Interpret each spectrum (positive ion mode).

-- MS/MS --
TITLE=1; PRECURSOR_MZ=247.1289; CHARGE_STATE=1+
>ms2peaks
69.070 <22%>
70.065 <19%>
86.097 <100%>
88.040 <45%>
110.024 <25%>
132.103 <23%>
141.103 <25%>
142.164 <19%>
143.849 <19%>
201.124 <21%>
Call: Tentatively aspartylleucine, CC(C)CC(NC(=O)C(N)CC(=O)O)C(=O)O or a related isomer (C10H18N2O5, [M+H]+). Class: Carboxylic acids and derivatives. RT 5.0 min. CE 35.
Possible structures for C10H18N2O5 [M+H]+ (probability): aspartylleucine, CC(C)CC(NC(=O)C(N)CC(=O)O)C(=O)O: 0.61 | Asp-Ile, CCC(C)C(NC(=O)C(N)CC(=O)O)C(=O)O: 0.08 | other: 0.31
Peak formulas, by exact mass: 69.070 = C5H9+ | 70.065 = C4H8N+ | 86.097 = C5H12N+ | 88.040 = C3H6NO2+ | 110.024 = C5H4NO2+ | 132.103 = C6H14NO2+ | 141.103 = C7H13N2O+ | 201.124 = C9H17N2O3+ loss of CH2O2

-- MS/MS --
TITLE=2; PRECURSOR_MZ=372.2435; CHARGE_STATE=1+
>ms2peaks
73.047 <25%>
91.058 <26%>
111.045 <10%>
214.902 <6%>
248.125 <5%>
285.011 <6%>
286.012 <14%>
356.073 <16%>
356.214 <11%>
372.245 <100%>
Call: The ion is C25H30N3+. RT 9.3 min. CE 35.

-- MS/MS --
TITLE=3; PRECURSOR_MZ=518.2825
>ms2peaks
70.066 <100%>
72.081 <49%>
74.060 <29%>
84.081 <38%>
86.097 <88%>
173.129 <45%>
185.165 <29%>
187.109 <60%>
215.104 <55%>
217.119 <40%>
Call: Ion formula probably C22H40N5O9+. This scan alone may not settle the call. RT 7.0 min. CE 35.
Peak formulas, by exact mass: 70.066 = C4H8N+ | 72.081 = C4H10N+ | 74.060 = C3H8NO+ | 84.081 = C5H10N+ | 86.097 = C5H12N+ | 173.129 = C8H17N2O2+ | 185.165 = C10H21N2O+ | 187.109 = C8H15N2O3+ | 215.104 = C9H15N2O4+ | 217.119 = C9H17N2O4+

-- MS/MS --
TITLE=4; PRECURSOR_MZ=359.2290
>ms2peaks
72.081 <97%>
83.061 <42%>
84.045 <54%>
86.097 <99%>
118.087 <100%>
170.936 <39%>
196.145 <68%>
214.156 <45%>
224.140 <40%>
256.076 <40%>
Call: Ion C16H31N4O5+, likely [M+H]+ of C16H30N4O5; structure open. This scan alone may not settle the call. RT 6.2 min. CE 35.
Peak formulas, by exact mass: 72.081 = C4H10N+ | 83.061 = C4H7N2+ | 84.045 = C4H6NO+ | 86.097 = C5H12N+ | 118.087 = C5H12NO2+ | 196.145 = C10H18N3O+ | 214.156 = C10H20N3O2+ | 224.140 = C11H18N3O2+

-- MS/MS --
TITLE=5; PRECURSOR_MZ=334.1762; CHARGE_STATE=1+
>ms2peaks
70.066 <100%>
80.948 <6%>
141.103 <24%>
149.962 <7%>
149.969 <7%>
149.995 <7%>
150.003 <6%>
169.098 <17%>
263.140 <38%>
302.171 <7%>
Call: [M+H]+ of C17H23N3O4; probably Ala-Pro-Phe, CC(N)C(=O)N1CCCC1C(=O)NC(Cc1ccccc1)C(=O)O or a near isomer. Class: Polypeptides. RT 6.7 min. CE 35.
Possible structures for C17H23N3O4 [M+H]+ (probability): Ala-Pro-Phe, CC(N)C(=O)N1CCCC1C(=O)NC(Cc1ccccc1)C(=O)O: 0.72 | other: 0.28
Peak formulas, by exact mass: 70.066 = C4H8N+ | 141.103 = C7H13N2O+ | 169.098 = C8H13N2O2+ | 263.140 = C14H19N2O3+ loss of C3H5NO

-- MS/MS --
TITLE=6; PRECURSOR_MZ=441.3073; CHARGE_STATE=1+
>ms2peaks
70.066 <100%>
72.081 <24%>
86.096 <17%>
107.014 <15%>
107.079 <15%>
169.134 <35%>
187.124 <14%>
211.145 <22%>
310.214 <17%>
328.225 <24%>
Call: Tentative formulas, best first: C22H41N4O5+, score 0.82. The first would be C22H40N4O5 as [M+H]+. Under C22H41N4O5+: peaks explained: 328.225 C16H30N3O4+, 310.214 C16H28N3O3+, 211.145 C11H19N2O2+, 187.124 C12H15N2+, 169.134 C9H17N2O+, 86.096 C5H12N+, 72.081 C4H10N+, 70.066 C4H8N+. RT 8.2 min. CE 35.

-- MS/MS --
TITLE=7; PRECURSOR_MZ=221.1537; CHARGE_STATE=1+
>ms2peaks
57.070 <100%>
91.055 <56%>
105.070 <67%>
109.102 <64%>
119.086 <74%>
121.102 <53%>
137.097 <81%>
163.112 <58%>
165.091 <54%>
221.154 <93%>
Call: Tentatively 2,6-Di-tert-butyl-1,4-benzoquinone, CC(C)(C)C1=CC(=O)C=C(C(C)(C)C)C1=O or a related isomer (C14H20O2, [M+H]+). RT 9.1 min. CE 35.
Possible structures for C14H20O2 [M+H]+ (probability): 2,6-Di-tert-butyl-1,4-benzoquinone, CC(C)(C)C1=CC(=O)C=C(C(C)(C)C)C1=O: 0.45 | 3,5-Di-tert-butyl-o-benzoquinone, CC(C)(C)C1=CC(=O)C(=O)C(C(C)(C)C)=C1: 0.07 | CC(C)(C)C1=CC(=O)C(C(C)(C)C)=CC1=O: 0.07 | O=C1C2(CCCCC2)C(=O)C12CCCCC2: 0.03 | other: 0.38
Peak formulas, by exact mass: 57.070 = C4H9+ | 91.055 = C7H7+ | 105.070 = C8H9+ | 109.102 = C8H13+ | 119.086 = C9H11+ | 121.102 = C9H13+ | 137.097 = C9H13O+ loss of C5H8O | 163.112 = C11H15O+ loss of C3H6O | 165.091 = C10H13O2+ loss of C4H8 | 221.154 = precursor

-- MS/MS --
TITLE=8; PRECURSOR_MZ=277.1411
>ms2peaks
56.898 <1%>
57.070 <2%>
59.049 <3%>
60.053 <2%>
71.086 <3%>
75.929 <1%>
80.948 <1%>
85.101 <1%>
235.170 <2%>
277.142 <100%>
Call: The ion is C14H22NaO4+. Another ion of the same compound would help confirm this. RT 9.3 min. CE 35.

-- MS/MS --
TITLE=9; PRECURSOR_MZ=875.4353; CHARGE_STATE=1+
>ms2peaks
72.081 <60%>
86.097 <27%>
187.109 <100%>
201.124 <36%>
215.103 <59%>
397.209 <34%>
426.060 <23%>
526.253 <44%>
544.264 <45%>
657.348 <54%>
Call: Low-mass fragments fit 86.097 C5H12N+, 72.081 C4H10N+. Possible markers: 86.097 (leucine or isoleucine immonium). RT 7.9 min. CE 35.

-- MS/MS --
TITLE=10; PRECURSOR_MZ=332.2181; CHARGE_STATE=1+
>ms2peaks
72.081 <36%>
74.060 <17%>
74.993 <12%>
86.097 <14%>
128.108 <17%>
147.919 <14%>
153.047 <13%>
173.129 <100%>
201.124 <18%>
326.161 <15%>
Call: Ion C15H30N3O5+, likely [M+H]+ of C15H29N3O5; structure open. RT 6.7 min. CE 35.
Possible structures for C15H29N3O5 [M+H]+ (probability): Thr-Val-Leu, CC(C)CC(NC(=O)C(NC(=O)C(N)C(C)O)C(C)C)C(=O)O: 0.21 | Thr-Val-Ile, CCC(C)C(NC(=O)C(NC(=O)C(N)C(C)O)C(C)C)C(=O)O: 0.09 | other: 0.70
Peak formulas, by exact mass: 72.081 = C4H10N+ | 74.060 = C3H8NO+ | 86.097 = C5H12N+ | 128.108 = C7H14NO+ | 173.129 = C8H17N2O2+ | 201.124 = C9H17N2O3+

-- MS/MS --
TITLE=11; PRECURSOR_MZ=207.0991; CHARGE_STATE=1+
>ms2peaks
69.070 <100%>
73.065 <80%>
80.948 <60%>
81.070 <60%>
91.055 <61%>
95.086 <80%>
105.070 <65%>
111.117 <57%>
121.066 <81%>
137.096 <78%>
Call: Ion formula probably C10H16NaO3+. Another ion of the same compound would help confirm this. The spectrum may be mixed. RT 9.0 min. CE 35.
Peak formulas, by exact mass: 69.070 = C5H9+ | 73.065 = C4H9O+ | 81.070 = C6H9+ | 91.055 = C7H7+ | 95.086 = C7H11+ | 105.070 = C8H9+ | 111.117 = C8H15+ loss of C2HNaO3 | 121.066 = C8H9O+ loss of C2H7NaO2 | 137.096 = C9H13O+ loss of CH3NaO2

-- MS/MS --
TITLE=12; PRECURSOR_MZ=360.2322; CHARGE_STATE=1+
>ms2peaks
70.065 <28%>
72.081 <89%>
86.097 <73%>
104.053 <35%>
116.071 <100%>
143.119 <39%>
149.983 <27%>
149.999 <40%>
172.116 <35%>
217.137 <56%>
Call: Ion C16H31N4O5+, likely [M+H]+ of C16H30N4O5; structure open. Class: Polypeptides. What was isolated is the M+1 isotope of that ion. RT 7.0 min. CE 35.

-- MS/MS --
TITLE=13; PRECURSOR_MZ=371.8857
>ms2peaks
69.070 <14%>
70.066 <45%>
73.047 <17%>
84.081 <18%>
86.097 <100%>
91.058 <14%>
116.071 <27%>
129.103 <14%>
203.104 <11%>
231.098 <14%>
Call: Low-mass fragments fit 129.103 C6H13N2O+, 116.071 C5H10NO2+, 86.097 C5H12N+, 84.081 C5H10N+, 70.066 C4H8N+, 69.070 C5H9+. Possible markers: 86.097 (leucine or isoleucine immonium), 84.081 (lysine or pipecolate immonium), 70.066 (proline immonium). The spectrum may be mixed. RT 5.9 min. CE 35.

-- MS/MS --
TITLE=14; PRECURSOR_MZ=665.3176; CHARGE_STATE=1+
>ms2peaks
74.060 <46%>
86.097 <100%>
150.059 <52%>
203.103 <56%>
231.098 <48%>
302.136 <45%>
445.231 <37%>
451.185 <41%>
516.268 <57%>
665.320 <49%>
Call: Low-mass fragments fit 86.097 C5H12N+, 74.060 C3H8NO+. Possible markers: 86.097 (leucine or isoleucine immonium). RT 6.5 min. CE 35.

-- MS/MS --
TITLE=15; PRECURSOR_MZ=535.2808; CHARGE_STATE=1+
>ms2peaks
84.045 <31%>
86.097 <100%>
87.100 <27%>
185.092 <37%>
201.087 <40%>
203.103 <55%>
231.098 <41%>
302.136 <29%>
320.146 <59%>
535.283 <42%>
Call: Ion C22H40N5O10+, likely [M+H]+ of C22H39N5O10; structure open. What was isolated is the M+1 isotope of that ion. RT 5.2 min. CE 35.

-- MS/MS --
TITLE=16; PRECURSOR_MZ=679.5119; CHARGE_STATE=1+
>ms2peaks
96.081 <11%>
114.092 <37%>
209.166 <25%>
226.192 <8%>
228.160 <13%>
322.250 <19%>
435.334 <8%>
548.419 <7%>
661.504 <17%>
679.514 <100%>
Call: Losses from the precursor: H2O to 661.504. Low-mass fragments fit 114.092 C6H12NO+, 96.081 C6H10N+. RT 8.4 min. CE 35.

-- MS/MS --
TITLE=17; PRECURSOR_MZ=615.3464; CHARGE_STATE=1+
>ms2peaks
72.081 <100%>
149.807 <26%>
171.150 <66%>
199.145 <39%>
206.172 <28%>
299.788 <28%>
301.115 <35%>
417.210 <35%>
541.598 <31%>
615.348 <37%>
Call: Low-mass fragments fit 171.150 C9H19N2O+, 72.081 C4H10N+. RT 5.6 min. CE 35.

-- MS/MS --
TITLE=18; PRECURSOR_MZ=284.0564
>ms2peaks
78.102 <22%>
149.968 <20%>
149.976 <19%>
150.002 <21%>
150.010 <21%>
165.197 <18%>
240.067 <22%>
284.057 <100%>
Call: The ion is C10H15NNaO5S+. Another ion of the same compound would help confirm this. RT 7.7 min. CE 35.

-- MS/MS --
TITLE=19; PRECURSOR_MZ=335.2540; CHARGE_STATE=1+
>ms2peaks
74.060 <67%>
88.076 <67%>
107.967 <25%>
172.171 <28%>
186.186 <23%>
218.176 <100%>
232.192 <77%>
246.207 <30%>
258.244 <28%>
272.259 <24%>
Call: Low-mass fragments fit 172.171 C10H22NO+, 88.076 C4H10NO+, 74.060 C3H8NO+. Tentative formulas, best first: C16H35N2O5+, score 0.34. RT 9.1 min. CE 35.

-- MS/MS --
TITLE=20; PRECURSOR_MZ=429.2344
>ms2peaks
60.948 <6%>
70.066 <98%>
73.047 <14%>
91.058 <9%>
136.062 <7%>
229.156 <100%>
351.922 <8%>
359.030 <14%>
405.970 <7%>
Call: Ion C19H33N4O7+, likely [M+H]+ of C19H32N4O7; structure open. Class: Polypeptides. This scan alone may not settle the call. RT 6.3 min. CE 35.
Peak formulas, by exact mass: 70.066 = C4H8N+ | 136.062 = C4H10NO4+ | 229.156 = C11H21N2O3+

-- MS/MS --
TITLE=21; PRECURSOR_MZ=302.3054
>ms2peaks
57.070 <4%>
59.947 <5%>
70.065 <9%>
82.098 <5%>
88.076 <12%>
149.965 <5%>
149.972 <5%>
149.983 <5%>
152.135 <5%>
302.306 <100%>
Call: Ion formula probably C18H40NO2+. RT 9.8 min. CE 35.

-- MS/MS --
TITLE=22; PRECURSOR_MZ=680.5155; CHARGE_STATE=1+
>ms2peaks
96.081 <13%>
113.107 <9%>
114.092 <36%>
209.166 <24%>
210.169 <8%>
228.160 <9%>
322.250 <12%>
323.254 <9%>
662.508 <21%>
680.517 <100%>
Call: Losses from the precursor: H2O to 662.508. Low-mass fragments fit 114.092 C6H12NO+, 113.107 C6H13N2+, 96.081 C6H10N+. RT 8.4 min. CE 35.

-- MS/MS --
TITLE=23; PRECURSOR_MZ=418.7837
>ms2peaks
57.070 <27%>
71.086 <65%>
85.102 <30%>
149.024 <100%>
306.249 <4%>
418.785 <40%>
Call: Low-mass fragments fit 85.102 C6H13+, 71.086 C5H11+, 57.070 C4H9+. The spectrum may be mixed. RT 8.5 min. CE 35.

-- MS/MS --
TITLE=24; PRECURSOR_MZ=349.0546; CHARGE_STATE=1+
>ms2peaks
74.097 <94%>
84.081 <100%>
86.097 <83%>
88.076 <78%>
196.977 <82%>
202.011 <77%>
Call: The ion is C12H14KN4O6+. Another ion of the same compound would help confirm this. RT 5.2 min. CE 35.

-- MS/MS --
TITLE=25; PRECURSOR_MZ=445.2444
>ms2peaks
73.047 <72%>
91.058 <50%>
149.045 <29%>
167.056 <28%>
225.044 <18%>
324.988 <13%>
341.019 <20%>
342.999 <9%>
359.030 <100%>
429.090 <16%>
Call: Likely multiply charged ion. Another ion of the same compound would help confirm this. The spectrum may be mixed. RT 7.0 min. CE 35.

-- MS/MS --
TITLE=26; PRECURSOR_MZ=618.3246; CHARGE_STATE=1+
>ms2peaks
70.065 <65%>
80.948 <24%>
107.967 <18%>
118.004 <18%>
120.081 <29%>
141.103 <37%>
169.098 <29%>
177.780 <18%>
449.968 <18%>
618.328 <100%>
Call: Ion formula probably C29H44N7O8+. This scan alone may not settle the call. RT 7.9 min. CE 35.
Peak formulas, by exact mass: 70.065 = C4H8N+ | 120.081 = C8H10N+ | 141.103 = C7H13N2O+ | 169.098 = C8H13N2O2+ | 618.328 = precursor

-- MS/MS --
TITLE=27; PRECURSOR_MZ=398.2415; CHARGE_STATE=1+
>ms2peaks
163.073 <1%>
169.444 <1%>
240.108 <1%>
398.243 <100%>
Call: The ion is C21H33N3NaO3+. Another ion of the same compound would help confirm this. RT 9.8 min. CE 35.

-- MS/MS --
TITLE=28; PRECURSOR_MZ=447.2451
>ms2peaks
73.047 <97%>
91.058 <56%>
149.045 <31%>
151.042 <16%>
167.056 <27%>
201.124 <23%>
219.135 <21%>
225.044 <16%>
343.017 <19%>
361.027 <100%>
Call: Low-mass fragments fit 149.045 C5H9O5+. The spectrum may be mixed. RT 8.0 min. CE 35.

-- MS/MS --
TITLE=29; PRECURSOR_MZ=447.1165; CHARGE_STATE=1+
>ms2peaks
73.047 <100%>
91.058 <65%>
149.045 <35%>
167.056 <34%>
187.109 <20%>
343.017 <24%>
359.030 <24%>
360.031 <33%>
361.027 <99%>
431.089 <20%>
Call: Low-mass fragments fit 149.045 C5H9O5+. RT 6.4 min. CE 35.

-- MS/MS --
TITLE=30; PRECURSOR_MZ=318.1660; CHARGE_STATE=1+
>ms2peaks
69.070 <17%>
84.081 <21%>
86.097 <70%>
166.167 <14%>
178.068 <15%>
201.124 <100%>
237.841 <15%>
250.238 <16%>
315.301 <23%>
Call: Ion C13H24N3O6+, likely [M+H]+ of C13H23N3O6; structure open. Class: Polypeptides. This scan alone may not settle the call. RT 5.1 min. CE 35.
Possible structures for C13H23N3O6 [M+H]+ (probability): Asp-Ile-Ala, CCC(C)C(NC(=O)C(N)CC(=O)O)C(=O)NC(C)C(=O)O: 0.10 | Asp-Leu-Ala, CC(C)CC(NC(=O)C(N)CC(=O)O)C(=O)NC(C)C(=O)O: 0.10 | other: 0.80
Peak formulas, by exact mass: 69.070 = C5H9+ | 84.081 = C5H10N+ | 86.097 = C5H12N+ | 201.124 = C9H17N2O3+

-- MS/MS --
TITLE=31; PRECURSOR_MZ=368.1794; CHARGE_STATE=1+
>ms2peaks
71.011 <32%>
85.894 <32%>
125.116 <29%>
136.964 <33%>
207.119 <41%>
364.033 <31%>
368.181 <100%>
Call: The ion is C15H27N3NaO6+. Another ion of the same compound would help confirm this. RT 6.2 min. CE 35.

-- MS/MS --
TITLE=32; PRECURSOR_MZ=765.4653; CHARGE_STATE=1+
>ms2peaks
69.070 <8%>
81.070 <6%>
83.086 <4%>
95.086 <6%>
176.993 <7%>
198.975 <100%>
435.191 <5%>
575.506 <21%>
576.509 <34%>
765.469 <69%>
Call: Low-mass fragments fit 95.086 C7H11+, 81.070 C6H9+, 69.070 C5H9+. RT 10.0 min. CE 35.

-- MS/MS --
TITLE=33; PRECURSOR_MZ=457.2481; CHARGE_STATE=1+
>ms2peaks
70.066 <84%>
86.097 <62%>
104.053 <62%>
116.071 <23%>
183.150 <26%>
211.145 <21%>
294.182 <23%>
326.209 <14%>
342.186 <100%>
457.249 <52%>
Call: Ion C21H37N4O5S+, likely [M+H]+ of C21H36N4O5S; structure open. RT 7.8 min. CE 35.
Peak formulas, by exact mass: 70.066 = C4H8N+ | 86.097 = C5H12N+ | 104.053 = C4H10NS+ | 116.071 = C5H10NO2+ | 183.150 = C10H19N2O+ | 211.145 = C11H19N2O2+ | 294.182 = C15H24N3O3+ | 326.209 = C16H28N3O4+ | 342.186 = C16H28N3O3S+ | 457.249 = precursor

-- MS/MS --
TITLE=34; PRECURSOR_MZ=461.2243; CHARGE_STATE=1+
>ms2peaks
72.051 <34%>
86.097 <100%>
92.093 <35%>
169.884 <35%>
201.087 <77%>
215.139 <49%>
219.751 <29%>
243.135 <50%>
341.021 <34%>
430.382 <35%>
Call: Ion formula probably C19H33N4O9+. This scan alone may not settle the call. Much of the strong signal is not assigned to this ion. RT 4.8 min. CE 35.

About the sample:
Species: Vibrio cholerae
Mass spectrometer: Thermo Fusion Orbitrap
Study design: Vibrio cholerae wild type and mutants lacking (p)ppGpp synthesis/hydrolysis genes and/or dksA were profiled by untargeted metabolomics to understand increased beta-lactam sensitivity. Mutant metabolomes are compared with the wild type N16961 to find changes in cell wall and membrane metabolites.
Material: bacterial cells
Strain: N16961 background
Method: rp pos
Sample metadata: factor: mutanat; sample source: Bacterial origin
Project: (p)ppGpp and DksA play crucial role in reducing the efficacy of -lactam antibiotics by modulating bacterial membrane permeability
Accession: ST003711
